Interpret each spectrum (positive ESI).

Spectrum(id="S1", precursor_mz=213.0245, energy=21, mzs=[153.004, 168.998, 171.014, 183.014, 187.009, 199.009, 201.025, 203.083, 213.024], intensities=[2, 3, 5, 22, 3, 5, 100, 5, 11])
Mass differences fit CH2O to 183.014. Formula candidates: C6H13O4S2+ (score 0.55, explains 74%). The first would be C6H12O4S2 as [M+H]+. Under C6H13O4S2+: fragments: 199.009 C5H11O4S2+, 183.014 C5H11O3S2+, 171.014 C4H11O3S2+. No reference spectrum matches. tR 117 s.

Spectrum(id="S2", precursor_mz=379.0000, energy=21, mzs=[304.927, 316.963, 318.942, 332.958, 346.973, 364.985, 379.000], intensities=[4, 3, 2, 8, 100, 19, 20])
Likely inorganic or metal-containing ion. Estimated probability 0.80. tR 119 s.

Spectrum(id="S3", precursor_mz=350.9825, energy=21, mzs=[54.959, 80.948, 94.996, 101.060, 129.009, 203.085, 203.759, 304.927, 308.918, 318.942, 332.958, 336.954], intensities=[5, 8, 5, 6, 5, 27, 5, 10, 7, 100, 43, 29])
Likely inorganic or metal-containing ion. Estimated probability 0.80. tR 116 s.

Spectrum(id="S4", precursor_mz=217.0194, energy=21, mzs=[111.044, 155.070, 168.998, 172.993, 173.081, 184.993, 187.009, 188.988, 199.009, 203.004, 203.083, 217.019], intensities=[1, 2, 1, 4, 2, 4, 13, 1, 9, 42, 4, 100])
Mass differences fit H2O to 199.009, CH2O to 187.009, CH4O to 184.993. Formula candidates: C8H10ClN2OS+ (score 0.61, explains 66%); C7H10N2O2PS+ (score 0.21, explains 74%); C5H13O5S2+ (score 0.17, explains 73%). The first would be C8H9ClN2OS as [M+H]+. Under C8H10ClN2OS+: fragment formulas: 203.004 C7H8ClN2OS+, 199.009 C8H8ClN2S+, 187.009 C7H8ClN2S+, 184.993 C7H6ClN2S+, 172.993 C6H6ClN2S+. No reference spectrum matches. tR 117 s.

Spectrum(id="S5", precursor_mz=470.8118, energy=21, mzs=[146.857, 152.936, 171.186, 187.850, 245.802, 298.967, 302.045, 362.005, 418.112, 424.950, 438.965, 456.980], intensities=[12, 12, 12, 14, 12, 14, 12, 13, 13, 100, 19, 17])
Likely inorganic or metal-containing ion. Estimated probability 0.65. tR 116 s.

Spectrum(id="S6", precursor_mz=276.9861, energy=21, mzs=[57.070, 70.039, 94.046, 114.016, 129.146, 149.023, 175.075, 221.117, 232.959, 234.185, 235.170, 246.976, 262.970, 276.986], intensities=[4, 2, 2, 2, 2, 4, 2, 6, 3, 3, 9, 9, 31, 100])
Likely inorganic or metal-containing ion. A better scan would help confirm this. Estimated probability 0.78. tR 119 s.

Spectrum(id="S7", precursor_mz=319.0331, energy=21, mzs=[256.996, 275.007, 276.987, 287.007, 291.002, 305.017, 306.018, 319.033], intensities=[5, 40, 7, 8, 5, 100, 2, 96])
Formula candidates: C8H15O11S+ (score 0.52, explains 85%); C16H16BrO2+ (score 0.40, explains 89%). Under C8H15O11S+: main product ions: 305.017 C7H13O11S+, 291.002 C6H11O11S+, 287.007 C7H11O10S+, 276.987 C5H9O11S+, 275.007 C6H11O10S+, 256.996 C6H9O9S+. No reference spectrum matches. tR 117 s.

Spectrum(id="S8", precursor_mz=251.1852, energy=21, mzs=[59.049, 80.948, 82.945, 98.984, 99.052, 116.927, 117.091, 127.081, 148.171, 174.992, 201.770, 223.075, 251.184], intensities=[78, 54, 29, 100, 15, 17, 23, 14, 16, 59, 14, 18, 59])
Tentative composition C12H27O5+. A better scan would help confirm this. tR 119 s.

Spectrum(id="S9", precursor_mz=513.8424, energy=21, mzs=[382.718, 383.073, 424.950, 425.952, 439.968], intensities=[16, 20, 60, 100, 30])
Likely inorganic or metal-containing ion. Estimated probability 0.65. tR 116 s.

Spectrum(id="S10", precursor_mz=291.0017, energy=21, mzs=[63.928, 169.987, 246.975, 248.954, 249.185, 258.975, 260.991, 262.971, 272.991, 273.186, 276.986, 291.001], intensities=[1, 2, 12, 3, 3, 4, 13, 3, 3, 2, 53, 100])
Likely inorganic or metal-containing ion. Estimated probability 0.80. tR 119 s.

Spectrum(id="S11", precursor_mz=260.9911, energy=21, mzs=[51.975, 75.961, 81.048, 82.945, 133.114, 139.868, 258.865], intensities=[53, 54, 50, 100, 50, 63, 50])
Likely inorganic or metal-containing ion. Estimated probability 0.65. tR 113 s.

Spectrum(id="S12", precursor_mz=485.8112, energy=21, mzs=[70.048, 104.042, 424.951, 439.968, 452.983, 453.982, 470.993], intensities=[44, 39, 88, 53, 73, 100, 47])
Likely inorganic or metal-containing ion. Estimated probability 0.65. tR 116 s.

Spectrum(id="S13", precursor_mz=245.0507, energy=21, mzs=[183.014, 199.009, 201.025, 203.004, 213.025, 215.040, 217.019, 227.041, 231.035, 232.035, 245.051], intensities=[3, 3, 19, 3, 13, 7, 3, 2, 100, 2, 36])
Mass differences fit CH4O to 213.025. Formula candidates: C10H14ClN2OS+ (score 0.72, explains 90%); C9H14N2O2PS+ (score 0.22, explains 95%). The first would be C10H13ClN2OS as [M+H]+. Under C10H14ClN2OS+: fragments: 231.035 C9H12ClN2OS+, 215.040 C9H12ClN2S+, 213.025 C9H10ClN2S+, 201.025 C8H10ClN2S+. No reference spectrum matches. tR 118 s.

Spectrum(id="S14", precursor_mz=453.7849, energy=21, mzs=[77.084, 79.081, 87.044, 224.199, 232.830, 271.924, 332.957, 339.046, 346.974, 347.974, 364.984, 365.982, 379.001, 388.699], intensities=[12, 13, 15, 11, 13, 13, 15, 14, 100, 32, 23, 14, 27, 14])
Likely inorganic or metal-containing ion. Estimated probability 0.80. tR 116 s.

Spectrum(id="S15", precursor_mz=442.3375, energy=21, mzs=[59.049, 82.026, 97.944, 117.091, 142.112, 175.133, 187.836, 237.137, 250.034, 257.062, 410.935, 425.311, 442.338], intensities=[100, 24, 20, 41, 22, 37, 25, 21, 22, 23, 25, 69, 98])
[M+NH4]+ of C21H44O8; best candidate, uncertain: PPG (7), CC(O)COC(C)COC(C)COC(C)COC(C)COC(C)COC(C)CO. Likely class: Organooxygen compounds. A better scan would help confirm this. Estimated probability 0.56. tR 112 s.
Possible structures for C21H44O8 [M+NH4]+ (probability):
  PPG (7), CC(O)COC(C)COC(C)COC(C)COC(C)COC(C)COC(C)CO (0.56)
  other (0.44)
Peak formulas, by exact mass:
  442.338 C21H48NO8+ precursor
  425.311 C21H45O8+ loss of NH3
  175.133 C9H19O3+
  117.091 C6H13O2+
  59.049 C3H7O+

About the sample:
Sample origin: Homo sapiens; human cytomegalovirus
Acquired on: Thermo Orbitrap Exploris 240
Sample metadata: time: 72 hours post infection; strain: primary human foreskin fibroblasts (HFF); dose: 100 ug/mL; treatment: HCMV infection with phosphonoacetic acid; material: cultured primary fibroblast cells; method: positive mode, reversed phase C18
Dataset: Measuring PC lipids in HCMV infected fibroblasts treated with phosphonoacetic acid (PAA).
